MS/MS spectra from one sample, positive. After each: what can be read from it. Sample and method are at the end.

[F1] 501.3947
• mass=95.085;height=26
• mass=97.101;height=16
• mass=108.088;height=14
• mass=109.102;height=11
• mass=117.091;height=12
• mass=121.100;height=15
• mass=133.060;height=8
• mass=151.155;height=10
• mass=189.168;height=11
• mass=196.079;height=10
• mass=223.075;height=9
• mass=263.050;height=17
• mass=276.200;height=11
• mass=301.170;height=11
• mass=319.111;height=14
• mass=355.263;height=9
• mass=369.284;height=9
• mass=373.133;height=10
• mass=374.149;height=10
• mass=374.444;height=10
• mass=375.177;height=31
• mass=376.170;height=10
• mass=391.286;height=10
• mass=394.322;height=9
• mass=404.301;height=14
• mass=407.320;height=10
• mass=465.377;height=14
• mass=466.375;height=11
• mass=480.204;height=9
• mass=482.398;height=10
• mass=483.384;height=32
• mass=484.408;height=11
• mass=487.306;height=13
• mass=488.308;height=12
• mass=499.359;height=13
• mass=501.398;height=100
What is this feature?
The ion is C32H53O4+. tR 9.1 min.

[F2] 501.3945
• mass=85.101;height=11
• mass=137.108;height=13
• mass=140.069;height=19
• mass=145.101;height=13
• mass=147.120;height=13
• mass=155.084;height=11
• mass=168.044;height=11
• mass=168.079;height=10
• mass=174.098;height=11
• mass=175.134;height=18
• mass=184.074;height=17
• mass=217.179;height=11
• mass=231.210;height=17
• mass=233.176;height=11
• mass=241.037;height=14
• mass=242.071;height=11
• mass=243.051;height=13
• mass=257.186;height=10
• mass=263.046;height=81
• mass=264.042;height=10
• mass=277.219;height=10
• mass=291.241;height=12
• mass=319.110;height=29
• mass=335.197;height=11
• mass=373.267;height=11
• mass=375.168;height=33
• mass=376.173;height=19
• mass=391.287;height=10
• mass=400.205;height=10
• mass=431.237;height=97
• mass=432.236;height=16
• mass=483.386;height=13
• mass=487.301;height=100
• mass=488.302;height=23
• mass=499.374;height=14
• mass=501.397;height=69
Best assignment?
Tentative composition C32H53O4+. Some main peaks are unassigned, so the spectrum may be mixed. tR 9.1 min.

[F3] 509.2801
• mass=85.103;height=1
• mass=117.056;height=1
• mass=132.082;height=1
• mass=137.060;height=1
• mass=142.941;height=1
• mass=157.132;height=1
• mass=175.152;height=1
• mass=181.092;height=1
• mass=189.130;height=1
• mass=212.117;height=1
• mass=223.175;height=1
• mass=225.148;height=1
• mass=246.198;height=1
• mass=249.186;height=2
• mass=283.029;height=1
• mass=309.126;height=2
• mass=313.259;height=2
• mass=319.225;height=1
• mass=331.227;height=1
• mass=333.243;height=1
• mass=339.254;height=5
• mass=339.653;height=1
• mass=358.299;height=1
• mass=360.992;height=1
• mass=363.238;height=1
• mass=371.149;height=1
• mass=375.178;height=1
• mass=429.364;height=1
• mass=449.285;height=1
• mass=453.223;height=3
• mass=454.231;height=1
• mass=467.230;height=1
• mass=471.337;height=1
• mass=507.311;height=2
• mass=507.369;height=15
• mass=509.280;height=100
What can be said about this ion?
Tentative composition C29H43NaO4P+. Another ion of the same compound would help confirm this. tR 9.1 min.

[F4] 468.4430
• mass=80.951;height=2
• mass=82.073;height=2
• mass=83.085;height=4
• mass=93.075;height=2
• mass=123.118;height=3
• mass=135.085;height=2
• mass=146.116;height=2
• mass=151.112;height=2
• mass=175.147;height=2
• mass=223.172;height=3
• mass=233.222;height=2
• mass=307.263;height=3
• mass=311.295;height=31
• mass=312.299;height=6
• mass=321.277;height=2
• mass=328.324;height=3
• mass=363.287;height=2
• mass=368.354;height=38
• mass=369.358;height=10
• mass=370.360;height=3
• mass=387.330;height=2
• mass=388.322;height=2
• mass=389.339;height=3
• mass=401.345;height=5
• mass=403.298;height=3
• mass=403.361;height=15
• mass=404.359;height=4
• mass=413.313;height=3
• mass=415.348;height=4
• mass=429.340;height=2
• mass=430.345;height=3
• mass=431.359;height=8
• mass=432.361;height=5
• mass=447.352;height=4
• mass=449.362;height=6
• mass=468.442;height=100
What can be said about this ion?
Tentative composition C29H58NO3+. Confidence 0.89. tR 9.1 min.
Peak assignments: m/z 468.442 C29H58NO3+ (precursor); m/z 368.354 C23H46NO2+; m/z 311.295 C20H39O2+; m/z 151.112 C10H15O+; m/z 123.118 C9H15+; m/z 83.085 C6H11+

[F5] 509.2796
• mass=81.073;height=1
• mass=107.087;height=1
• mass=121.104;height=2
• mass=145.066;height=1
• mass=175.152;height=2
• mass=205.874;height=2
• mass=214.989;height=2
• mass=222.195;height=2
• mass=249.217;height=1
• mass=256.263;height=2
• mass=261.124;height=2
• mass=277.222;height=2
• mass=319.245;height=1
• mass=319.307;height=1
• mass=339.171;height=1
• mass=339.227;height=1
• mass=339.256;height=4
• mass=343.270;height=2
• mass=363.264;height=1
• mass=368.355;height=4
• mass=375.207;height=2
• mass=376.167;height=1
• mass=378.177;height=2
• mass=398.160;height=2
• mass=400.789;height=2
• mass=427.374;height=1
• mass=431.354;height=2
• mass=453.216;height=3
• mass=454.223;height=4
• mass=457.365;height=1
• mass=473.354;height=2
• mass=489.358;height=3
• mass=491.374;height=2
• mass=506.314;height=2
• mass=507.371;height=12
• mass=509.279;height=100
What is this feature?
Tentative composition C29H43NaO4P+. Another ion of the same compound would help confirm this. tR 9.2 min.

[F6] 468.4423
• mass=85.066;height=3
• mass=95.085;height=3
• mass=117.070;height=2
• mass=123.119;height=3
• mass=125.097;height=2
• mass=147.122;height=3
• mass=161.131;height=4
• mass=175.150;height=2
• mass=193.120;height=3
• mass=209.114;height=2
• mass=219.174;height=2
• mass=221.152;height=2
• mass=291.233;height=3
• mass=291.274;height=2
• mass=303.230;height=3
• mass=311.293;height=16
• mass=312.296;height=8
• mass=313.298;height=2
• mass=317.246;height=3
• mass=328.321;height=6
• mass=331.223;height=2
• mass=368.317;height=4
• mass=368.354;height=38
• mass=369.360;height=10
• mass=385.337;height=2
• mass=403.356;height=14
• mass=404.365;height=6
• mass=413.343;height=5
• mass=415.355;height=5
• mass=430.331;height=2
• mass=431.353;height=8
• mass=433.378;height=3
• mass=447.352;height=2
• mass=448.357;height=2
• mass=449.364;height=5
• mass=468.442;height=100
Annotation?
Tentative composition C29H58NO3+. tR 9.2 min.

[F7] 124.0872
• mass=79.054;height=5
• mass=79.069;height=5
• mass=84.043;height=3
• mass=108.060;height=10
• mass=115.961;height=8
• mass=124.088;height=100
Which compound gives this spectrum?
Likely formula C6H9N3 ([M+H]+, ion C6H10N3+). tR 9.2 min.

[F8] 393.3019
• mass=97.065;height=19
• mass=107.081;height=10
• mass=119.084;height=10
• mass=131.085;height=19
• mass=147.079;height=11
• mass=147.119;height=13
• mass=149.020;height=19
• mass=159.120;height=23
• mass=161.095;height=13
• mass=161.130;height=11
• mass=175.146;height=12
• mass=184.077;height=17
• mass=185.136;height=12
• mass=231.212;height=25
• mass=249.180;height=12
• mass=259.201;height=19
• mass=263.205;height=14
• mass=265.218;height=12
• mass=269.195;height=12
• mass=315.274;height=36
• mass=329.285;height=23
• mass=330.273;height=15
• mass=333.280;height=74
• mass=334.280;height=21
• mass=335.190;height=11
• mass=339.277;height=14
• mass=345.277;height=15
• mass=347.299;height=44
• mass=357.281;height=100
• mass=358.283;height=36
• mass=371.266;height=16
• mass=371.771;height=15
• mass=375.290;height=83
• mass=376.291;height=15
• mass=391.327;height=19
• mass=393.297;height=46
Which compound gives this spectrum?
The ion is C24H41O4+. tR 9.2 min.

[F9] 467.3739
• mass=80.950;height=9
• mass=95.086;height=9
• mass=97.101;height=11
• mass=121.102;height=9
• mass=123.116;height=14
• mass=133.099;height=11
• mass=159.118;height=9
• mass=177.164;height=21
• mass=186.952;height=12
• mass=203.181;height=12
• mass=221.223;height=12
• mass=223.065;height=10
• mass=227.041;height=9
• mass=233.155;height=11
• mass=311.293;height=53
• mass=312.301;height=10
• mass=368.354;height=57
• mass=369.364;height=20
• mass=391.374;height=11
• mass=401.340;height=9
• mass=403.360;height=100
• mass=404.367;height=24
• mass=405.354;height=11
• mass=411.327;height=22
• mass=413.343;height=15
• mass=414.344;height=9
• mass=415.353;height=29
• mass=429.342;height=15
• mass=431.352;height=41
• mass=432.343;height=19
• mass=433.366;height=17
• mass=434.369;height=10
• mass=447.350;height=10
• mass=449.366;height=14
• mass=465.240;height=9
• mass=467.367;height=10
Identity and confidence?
Tentative composition C28H51O5+. tR 9.2 min.

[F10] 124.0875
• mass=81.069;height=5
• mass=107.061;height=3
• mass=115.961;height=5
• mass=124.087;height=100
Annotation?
Likely formula C6H9N3 ([M+H]+, ion C6H10N3+). tR 9.2 min.

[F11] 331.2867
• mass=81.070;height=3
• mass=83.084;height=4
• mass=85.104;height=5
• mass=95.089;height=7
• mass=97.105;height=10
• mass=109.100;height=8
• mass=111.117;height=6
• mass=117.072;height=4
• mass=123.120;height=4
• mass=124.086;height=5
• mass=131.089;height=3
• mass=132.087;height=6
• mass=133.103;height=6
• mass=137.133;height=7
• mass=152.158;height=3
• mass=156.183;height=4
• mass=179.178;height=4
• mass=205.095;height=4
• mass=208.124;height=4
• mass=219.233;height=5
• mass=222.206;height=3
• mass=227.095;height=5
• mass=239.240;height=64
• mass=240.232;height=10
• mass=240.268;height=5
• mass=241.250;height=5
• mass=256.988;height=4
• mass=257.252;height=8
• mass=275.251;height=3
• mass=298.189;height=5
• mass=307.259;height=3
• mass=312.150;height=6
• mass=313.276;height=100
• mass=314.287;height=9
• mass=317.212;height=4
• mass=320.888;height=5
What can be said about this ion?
Tentatively the lipid MG 16:0 (C19H38O4, [M+H]+). Confidence 0.58. tR 9.2 min.
Peak assignments: m/z 313.276 C19H37O3+ (loss of H2O); m/z 137.133 C10H17+; m/z 111.117 C8H15+

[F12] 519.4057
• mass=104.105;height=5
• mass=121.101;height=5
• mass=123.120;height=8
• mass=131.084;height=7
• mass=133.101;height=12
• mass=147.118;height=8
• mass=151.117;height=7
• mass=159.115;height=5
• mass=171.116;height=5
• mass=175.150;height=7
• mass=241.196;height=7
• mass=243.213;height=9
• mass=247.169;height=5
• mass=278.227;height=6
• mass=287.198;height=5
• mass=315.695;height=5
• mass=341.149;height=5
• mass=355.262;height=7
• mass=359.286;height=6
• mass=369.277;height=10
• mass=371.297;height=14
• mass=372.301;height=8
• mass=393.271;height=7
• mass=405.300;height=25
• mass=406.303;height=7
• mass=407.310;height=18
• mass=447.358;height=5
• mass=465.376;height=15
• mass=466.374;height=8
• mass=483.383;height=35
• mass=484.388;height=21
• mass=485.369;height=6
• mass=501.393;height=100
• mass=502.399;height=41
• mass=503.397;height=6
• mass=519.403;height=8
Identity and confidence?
Tentative composition C32H55O5+. Confidence 0.80. tR 9.2 min.
Peak assignments: m/z 519.403 C32H55O5+ (precursor); m/z 501.393 C32H53O4+ (loss of H2O); m/z 483.383 C32H51O3+ (loss of 2 H2O); m/z 465.376 C32H49O2+ (loss of 3 H2O); m/z 405.300 C25H41O4+; m/z 371.297 C25H39O2+; m/z 243.213 C18H27+; m/z 241.196 C18H25+; m/z 147.118 C11H15+; m/z 133.101 C10H13+; m/z 121.101 C9H13+

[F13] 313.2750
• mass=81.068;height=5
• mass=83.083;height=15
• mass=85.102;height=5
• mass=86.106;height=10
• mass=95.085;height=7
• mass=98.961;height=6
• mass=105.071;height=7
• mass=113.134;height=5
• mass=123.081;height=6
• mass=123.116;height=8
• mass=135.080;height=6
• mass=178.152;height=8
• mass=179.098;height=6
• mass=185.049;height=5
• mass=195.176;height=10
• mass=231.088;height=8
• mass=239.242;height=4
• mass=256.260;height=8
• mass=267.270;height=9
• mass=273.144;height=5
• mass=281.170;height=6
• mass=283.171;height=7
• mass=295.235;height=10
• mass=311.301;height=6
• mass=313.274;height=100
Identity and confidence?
Tentative composition C19H37O3+. tR 9.2 min.

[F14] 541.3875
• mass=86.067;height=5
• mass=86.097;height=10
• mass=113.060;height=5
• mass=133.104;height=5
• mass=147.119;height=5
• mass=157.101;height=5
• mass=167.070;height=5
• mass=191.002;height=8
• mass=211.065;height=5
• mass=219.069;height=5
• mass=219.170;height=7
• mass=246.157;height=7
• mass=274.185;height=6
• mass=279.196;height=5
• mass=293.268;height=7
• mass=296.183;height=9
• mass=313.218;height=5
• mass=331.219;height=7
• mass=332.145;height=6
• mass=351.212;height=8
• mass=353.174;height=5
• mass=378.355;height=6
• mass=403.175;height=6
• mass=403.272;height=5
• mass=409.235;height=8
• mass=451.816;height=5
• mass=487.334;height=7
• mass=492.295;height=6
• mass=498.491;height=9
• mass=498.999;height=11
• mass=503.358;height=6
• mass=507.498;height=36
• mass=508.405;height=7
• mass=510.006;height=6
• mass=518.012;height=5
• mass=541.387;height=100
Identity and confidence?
Low-mass fragments fit 157.101 C12H13+, 113.060 C6H9O2+, 86.097 C5H12N+. Often a marker: 86.097 (leucine or isoleucine immonium); isomers are possible. tR 9.2 min.

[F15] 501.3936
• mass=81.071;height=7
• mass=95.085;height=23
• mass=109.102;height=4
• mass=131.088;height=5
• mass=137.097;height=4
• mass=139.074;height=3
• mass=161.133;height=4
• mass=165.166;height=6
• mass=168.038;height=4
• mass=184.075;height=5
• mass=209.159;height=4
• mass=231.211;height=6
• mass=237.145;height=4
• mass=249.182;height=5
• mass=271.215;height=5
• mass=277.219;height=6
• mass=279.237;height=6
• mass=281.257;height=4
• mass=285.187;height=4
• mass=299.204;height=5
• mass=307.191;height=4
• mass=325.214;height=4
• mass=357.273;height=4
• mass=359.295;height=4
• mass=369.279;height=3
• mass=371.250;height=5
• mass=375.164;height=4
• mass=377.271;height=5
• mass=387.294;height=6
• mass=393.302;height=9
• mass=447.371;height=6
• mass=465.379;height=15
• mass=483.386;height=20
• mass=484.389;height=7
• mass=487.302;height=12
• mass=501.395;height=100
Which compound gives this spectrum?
Tentative composition C32H53O4+. tR 9.2 min.

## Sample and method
Sample origin: Homo sapiens
MS platform: maXis 4G
Preparation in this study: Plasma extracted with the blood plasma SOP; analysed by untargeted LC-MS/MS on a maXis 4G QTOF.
Material: blood plasma
Clinical group: liver cirrhosis
Project: Nobel twin study blood plasma
MassIVE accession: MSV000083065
